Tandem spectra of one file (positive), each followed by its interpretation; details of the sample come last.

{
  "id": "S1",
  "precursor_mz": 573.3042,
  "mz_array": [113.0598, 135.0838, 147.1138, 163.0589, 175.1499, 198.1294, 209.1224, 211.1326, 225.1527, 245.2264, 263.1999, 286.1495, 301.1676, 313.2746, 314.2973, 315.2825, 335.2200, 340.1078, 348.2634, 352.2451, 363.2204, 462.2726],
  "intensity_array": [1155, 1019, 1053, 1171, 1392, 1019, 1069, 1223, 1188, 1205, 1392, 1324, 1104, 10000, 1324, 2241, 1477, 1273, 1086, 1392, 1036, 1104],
  "ann": ["C6H9O2+", "", "", "C6H11O5+", "", "", "", "C12H19O3+", "", "C18H29+", "C17H27O2+", "", "", "C19H37O3+", "", "", "", "", "", "", "", ""]
}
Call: Tentatively the lipid LPI 16:0 (C25H49O12P, [M+H]+). This scan alone may not settle the call. (p = 0.60). Observed at 341 s.

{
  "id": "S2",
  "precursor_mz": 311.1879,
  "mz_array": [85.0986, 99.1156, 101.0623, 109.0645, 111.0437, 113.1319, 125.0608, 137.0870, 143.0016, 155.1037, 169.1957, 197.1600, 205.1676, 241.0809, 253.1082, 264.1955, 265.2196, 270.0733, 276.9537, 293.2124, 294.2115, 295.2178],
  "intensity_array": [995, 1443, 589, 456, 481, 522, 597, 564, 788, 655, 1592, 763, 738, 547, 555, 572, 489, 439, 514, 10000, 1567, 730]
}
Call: Ion formula probably C14H31O5S+. Much of the strong signal is not assigned to this ion. Observed at 342 s.

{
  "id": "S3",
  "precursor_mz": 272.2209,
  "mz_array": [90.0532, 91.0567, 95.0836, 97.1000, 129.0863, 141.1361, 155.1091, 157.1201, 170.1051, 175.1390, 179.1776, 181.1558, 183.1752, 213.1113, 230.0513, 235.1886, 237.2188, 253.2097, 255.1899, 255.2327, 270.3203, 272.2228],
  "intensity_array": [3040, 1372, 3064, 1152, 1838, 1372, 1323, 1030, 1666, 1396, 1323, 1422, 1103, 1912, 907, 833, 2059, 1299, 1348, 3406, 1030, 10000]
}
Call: Ion formula probably C15H30NO3+. Much of the strong signal is not assigned to this ion. Observed at 346 s.

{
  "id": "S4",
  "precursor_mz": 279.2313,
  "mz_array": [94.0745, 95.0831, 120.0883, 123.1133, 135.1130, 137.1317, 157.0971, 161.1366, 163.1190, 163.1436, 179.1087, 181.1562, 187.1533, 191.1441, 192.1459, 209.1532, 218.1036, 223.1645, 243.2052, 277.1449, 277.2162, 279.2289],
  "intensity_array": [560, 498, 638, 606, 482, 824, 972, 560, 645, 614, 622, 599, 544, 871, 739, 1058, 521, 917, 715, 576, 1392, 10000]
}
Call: Ion formula C18H31O2+; adduct and structure open. Observed at 354 s.

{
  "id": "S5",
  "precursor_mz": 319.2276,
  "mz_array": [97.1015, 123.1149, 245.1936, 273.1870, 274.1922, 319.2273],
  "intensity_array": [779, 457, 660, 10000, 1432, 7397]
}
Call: Ion formula C20H31O3+; adduct and structure open. This scan alone may not settle the call. Observed at 354 s.

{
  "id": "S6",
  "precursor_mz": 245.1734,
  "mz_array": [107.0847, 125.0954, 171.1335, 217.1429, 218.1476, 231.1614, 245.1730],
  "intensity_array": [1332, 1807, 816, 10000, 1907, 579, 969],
  "ann": ["C8H11+", "C8H13O+", "", "C11H21O4+ (loss of C2H4)", "", "", "C13H25O4+ (precursor)"]
}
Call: Ion C13H25O4+, likely [M+H]+ of C13H24O4; structure open. Class: Fatty Acyls. This scan alone may not settle the call. (p = 0.90). Observed at 340 s.
Ranked candidates for C13H24O4 [M+H]+: Diethyl azelate, CCOC(=O)CCCCCCCC(=O)OCC: 11% | diethyl 2-hexylpropanedioate, CCCCCCC(C(=O)OCC)C(=O)OCC: 5% | something else: 84%

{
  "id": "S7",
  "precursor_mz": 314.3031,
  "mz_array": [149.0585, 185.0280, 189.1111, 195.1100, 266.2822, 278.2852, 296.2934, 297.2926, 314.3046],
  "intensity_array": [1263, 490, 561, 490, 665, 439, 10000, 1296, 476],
  "ann": ["", "", "", "", "C18H36N+ (loss of CH4O2)", "C19H36N+ (loss of 2 H2O)", "C19H38NO+ (loss of H2O)", "", "C19H40NO2+ (precursor)"]
}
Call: Ion formula C19H40NO2+; adduct and structure open. This scan alone may not settle the call. (p = 0.91). Observed at 347 s.

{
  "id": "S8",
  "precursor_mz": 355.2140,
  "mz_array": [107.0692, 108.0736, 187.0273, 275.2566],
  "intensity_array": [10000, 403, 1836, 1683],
  "ann": ["C4H11O3+", "", "C4H11O6S+", "C16H35O3+ (loss of SO3)"]
}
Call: Likely 2-(2-dodecoxyethoxy)ethyl hydrogen sulfate, CCCCCCCCCCCCOCCOCCOS(=O)(=O)O or a close isomer (C16H34O6S, [M+H]+). Class: Organic sulfuric acids and derivatives. (p = 0.76). Observed at 353 s.
Ranked candidates for C16H34O6S [M+H]+: 2-(2-dodecoxyethoxy)ethyl hydrogen sulfate, CCCCCCCCCCCCOCCOCCOS(=O)(=O)O: 76% | something else: 24%

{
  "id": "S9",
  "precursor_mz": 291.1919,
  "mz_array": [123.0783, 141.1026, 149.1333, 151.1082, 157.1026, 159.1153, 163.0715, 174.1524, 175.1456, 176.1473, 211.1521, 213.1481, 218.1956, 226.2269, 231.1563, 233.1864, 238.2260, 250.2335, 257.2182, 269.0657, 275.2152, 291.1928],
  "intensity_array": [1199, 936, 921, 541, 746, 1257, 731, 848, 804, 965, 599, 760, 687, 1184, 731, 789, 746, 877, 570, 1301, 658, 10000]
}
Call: Ion formula probably C16H28NaO3+. Another ion of the same compound would help confirm this. Observed at 345 s.

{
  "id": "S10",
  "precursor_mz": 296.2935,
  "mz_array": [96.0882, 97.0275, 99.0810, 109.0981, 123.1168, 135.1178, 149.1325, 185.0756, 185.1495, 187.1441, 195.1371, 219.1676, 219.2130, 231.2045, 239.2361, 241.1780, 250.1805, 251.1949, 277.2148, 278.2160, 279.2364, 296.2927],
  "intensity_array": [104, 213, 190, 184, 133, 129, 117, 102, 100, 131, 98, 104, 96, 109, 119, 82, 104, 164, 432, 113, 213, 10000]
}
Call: Ion formula probably C19H38NO+. This scan alone may not settle the call. Observed at 351 s.

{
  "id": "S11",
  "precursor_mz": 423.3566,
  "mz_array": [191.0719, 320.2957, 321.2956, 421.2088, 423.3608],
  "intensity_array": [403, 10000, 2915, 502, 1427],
  "ann": ["", "C21H38NO+", "", "", "C25H47N2O3+ (precursor)"]
}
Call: [M+H]+ of C25H46N2O3; a weak lead is CCCCCC=CCC=CCCCCCCCC(=O)NCCC[N+](C)(C)CC(=O)[O-] or something close to it. (p = 0.52). Observed at 339 s.
Ranked candidates for C25H46N2O3 [M+H]+: CCCCCC=CCC=CCCCCCCCC(=O)NCCC[N+](C)(C)CC(=O)[O-]: 52% | something else: 48%

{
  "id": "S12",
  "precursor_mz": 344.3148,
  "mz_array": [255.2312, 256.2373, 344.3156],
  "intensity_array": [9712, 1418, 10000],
  "ann": ["C16H31O2+ (loss of C4H11NO)", "", "C20H42NO3+ (precursor)"]
}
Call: Ion formula probably C20H42NO3+. (p = 0.74). Observed at 349 s.

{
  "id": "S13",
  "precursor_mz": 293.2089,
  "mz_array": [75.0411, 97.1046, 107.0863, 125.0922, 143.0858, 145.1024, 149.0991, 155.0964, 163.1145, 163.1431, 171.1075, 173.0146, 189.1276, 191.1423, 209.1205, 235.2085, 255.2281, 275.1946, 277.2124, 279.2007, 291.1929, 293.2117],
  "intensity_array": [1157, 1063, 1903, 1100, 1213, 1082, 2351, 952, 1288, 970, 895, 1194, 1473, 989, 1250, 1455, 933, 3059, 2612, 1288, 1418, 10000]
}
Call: Ion formula C18H29O3+; adduct and structure open. This scan alone may not settle the call. Observed at 351 s.

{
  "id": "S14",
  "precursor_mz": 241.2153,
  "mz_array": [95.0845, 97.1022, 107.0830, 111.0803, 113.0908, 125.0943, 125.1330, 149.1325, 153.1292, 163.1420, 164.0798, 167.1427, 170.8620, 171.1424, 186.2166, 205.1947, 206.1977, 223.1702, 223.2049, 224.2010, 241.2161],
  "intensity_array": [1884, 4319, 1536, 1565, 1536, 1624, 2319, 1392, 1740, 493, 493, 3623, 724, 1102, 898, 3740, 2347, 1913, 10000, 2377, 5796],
  "ann": ["C7H11+", "C7H13+", "", "C7H11O+", "", "", "C9H17+", "", "", "", "", "C11H19O+ (loss of C4H10O)", "", "", "", "C15H25+ (loss of 2 H2O)", "", "", "C15H27O+ (loss of H2O)", "", "C15H29O2+ (precursor)"]
}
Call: Ion C15H29O2+, likely [M+H]+ of C15H28O2; structure open. (p = 0.88). Observed at 339 s.
Ranked candidates for C15H28O2 [M+H]+: pentadeca-4,6-diene-1,3-diol, CCCCCCCCC=CC=CC(O)CCO: 12% | something else: 88%

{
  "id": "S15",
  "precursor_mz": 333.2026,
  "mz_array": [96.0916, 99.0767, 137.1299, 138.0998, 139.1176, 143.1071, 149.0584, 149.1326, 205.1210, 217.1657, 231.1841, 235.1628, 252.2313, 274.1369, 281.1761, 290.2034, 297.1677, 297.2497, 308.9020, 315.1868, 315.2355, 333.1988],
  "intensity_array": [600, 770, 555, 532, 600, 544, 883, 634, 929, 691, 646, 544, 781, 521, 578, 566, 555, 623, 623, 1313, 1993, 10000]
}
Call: By mass alone: 149.1326 C11H17+, 143.1071 C8H15O2+. No formula scored well. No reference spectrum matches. Observed at 339 s.

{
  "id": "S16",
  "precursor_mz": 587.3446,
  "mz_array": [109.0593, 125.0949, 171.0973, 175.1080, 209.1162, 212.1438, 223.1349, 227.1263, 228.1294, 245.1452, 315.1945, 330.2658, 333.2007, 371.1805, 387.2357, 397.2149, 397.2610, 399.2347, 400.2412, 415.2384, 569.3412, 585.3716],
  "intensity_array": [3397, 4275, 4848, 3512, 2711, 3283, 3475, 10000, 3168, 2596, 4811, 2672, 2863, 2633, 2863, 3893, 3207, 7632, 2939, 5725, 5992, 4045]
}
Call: Ion formula probably C30H51O11+. This scan alone may not settle the call. Observed at 338 s.

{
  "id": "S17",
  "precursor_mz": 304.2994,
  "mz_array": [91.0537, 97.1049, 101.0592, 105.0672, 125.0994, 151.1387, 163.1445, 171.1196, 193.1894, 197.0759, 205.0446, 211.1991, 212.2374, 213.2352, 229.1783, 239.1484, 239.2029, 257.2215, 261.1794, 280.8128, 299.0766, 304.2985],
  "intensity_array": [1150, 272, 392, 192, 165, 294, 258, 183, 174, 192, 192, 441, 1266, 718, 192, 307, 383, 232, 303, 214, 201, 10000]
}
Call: Ion formula C21H38N+; adduct and structure open. Observed at 354 s.

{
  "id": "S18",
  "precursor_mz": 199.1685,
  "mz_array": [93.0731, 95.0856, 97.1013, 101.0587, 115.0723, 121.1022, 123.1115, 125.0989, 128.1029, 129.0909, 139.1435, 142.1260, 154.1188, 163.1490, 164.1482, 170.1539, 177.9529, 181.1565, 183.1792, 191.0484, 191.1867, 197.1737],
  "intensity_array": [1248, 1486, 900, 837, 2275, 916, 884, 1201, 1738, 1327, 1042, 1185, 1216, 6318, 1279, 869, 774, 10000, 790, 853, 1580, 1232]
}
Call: Ion formula C12H23O2+; adduct and structure open. Observed at 350 s.

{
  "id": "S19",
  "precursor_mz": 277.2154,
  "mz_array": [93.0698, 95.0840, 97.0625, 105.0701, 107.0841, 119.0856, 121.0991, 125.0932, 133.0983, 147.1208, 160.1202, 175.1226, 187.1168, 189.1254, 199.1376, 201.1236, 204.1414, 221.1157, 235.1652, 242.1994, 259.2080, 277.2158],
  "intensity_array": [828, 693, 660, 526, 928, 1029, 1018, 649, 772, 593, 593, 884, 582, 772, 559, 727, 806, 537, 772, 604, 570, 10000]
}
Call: Ion formula probably C18H29O2+. Observed at 341 s.

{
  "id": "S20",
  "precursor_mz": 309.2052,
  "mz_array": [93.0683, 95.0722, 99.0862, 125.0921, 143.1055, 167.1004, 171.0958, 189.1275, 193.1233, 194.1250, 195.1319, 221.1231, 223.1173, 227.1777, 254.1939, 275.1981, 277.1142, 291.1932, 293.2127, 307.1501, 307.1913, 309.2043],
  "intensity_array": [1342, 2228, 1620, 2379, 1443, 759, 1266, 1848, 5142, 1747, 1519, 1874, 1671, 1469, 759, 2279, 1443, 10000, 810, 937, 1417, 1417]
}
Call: Ion formula probably C18H29O4+. Observed at 349 s.

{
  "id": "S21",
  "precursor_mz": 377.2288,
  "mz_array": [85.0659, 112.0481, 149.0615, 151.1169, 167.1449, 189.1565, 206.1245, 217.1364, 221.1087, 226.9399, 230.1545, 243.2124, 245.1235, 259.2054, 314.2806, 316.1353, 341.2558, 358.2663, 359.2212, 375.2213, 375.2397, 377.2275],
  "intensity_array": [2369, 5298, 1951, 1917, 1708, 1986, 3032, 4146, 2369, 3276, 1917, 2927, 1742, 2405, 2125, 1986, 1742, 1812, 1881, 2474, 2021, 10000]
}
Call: By mass alone: 85.0659 C5H9O+. No formula scored well. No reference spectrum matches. Observed at 348 s.

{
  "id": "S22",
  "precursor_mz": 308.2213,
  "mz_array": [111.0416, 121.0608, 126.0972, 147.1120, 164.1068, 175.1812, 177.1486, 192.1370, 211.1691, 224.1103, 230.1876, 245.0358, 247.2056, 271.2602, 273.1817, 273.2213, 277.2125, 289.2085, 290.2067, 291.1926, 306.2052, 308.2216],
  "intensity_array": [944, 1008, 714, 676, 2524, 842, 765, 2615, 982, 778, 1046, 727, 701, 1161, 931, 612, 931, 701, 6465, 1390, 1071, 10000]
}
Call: Ion formula probably C18H30NO3+. Observed at 343 s.

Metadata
Organism or sample type: Homo sapiens
MS platform: maXis
Preparation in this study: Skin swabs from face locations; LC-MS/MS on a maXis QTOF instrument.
Time: end of washout, week 4
Treatment: no cleanser (washout, water only)
Material: facial skin swab
Title: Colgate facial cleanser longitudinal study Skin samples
Tags: Facial cleanser, skin, temporal
MassIVE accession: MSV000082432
